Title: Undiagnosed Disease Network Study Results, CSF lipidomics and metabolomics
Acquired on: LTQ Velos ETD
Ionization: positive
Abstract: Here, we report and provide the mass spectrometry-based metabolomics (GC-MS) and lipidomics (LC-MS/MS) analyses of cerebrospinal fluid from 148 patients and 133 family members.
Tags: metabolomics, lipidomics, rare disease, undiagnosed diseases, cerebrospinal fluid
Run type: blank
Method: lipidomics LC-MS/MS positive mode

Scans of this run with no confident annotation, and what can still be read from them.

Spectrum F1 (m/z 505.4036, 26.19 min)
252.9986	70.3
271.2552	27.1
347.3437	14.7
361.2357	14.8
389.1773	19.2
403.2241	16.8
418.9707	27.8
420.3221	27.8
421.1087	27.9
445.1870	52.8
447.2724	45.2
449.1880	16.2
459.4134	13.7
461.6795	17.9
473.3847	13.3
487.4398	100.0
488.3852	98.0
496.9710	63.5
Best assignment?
Likely siloxane background ion. This scan alone may not settle the call.

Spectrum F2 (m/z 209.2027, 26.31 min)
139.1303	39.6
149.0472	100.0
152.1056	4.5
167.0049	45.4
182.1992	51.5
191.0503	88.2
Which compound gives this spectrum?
The ion is C13H25N2+. This scan alone may not settle the call. Some main peaks are unassigned, so the spectrum may be mixed.

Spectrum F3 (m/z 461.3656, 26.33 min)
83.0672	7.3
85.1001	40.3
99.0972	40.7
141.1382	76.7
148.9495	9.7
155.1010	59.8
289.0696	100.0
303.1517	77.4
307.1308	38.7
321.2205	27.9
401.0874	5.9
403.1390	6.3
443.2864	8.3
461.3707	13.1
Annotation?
Tentative composition C29H49O4+. This scan alone may not settle the call. Some main peaks are unassigned, so the spectrum may be mixed.
